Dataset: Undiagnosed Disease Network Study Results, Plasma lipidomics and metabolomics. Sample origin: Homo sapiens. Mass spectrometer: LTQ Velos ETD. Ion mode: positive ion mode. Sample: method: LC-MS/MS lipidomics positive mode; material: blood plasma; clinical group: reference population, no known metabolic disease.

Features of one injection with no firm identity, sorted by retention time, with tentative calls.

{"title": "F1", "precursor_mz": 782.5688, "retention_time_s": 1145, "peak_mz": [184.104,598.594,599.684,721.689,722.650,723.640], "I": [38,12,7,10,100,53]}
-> Best ion formula, uncertain: C44H81NO8P+. Some main peaks are unassigned, so the spectrum may be mixed.

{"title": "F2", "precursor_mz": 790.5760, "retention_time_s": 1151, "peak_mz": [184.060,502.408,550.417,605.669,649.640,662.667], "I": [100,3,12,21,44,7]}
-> Likely formula C46H80NO7P ([M+H]+, ion C46H81NO7P+). A better scan would help confirm this.
Annotated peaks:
- m/z 550.417 C33H59O4P+•
- m/z 184.060 C8H10NO4+

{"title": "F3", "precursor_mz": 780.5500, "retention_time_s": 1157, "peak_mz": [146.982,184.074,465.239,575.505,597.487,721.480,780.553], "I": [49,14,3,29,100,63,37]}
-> Likely formula C42H80NO8P ([M+Na]+, ion C42H80NNaO8P+). Class: Glycerophospholipids.
Annotated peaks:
- m/z 780.553 C42H80NNaO8P+ precursor
- m/z 721.480 C39H71NaO8P+ (loss of C3H9N)
- m/z 575.505 C37H67O4+
- m/z 146.982 C2H5NaO4P+

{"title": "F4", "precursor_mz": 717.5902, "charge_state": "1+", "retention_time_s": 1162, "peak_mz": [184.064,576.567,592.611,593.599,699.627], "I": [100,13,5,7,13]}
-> Best ion formula, uncertain: C40H82N2O6P+.

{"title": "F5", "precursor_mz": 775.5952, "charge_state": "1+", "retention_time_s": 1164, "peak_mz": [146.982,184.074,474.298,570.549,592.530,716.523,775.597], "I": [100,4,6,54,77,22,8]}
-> Best ion formula, uncertain: C42H84N2O8P+. A better scan would help confirm this.
Annotated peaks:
- m/z 775.597 C42H84N2O8P+ precursor
- m/z 716.523 C39H75NO8P+ (loss of C3H9N)
- m/z 592.530 C37H70NO4+
- m/z 474.298 C24H45NO6P+

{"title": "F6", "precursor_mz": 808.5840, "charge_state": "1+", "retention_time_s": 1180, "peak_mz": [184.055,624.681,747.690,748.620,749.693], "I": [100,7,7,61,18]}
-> Best ion formula, uncertain: C46H83NO8P+. A better scan would help confirm this. Some main peaks are unassigned, so the spectrum may be mixed.

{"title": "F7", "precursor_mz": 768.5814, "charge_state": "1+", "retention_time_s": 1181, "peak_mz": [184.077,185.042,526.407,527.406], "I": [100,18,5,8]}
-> Best ion formula, uncertain: C44H81NO7P+. What was isolated is the M+2 isotope of that ion.

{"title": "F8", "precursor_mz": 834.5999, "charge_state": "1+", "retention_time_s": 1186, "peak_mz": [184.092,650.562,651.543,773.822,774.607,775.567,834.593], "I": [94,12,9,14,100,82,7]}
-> Best ion formula, uncertain: C48H85NO8P+. A better scan would help confirm this.

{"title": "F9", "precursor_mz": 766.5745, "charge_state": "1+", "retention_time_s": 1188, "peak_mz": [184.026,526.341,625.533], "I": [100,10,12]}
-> Best ion formula, uncertain: C44H81NO7P+. Some main peaks are unassigned, so the spectrum may be mixed.

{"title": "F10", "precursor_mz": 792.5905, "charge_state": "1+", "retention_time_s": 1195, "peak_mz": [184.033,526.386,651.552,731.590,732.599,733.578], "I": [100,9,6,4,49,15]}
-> Best ion formula, uncertain: C46H83NO7P+. Some main peaks are unassigned, so the spectrum may be mixed.

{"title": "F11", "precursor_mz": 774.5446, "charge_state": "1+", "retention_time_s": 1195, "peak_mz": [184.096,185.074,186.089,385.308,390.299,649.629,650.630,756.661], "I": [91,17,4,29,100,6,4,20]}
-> Best ion formula, uncertain: C45H77NO7P+. A better scan would help confirm this.

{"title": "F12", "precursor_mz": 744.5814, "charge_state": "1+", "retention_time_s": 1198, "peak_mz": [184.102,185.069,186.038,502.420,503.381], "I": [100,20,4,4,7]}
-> Probably PC O-34:3, C42H80NO7P, as [M+H]+. What was isolated is the M+2 isotope of that ion.

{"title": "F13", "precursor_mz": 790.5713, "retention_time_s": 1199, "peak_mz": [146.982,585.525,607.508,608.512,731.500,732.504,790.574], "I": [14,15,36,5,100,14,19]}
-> Likely formula C44H82NO7P ([M+Na]+, ion C44H82NNaO7P+). Class: Glycerophospholipids.
Annotated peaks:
- m/z 790.574 C44H82NNaO7P+ precursor
- m/z 731.500 C41H73NaO7P+ (loss of C3H9N)
- m/z 585.525 C39H69O3+
- m/z 146.982 C2H5NaO4P+

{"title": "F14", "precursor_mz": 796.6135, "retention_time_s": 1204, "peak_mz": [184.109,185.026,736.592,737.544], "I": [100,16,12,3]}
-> A weak lead: PC O-38:5, C46H84NO7P, [M+H]+. What was isolated is the M+2 isotope of that ion.

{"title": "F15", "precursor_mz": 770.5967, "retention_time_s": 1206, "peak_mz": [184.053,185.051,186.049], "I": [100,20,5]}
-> Best ion formula, uncertain: C47H80NO7+. A better scan would help confirm this.
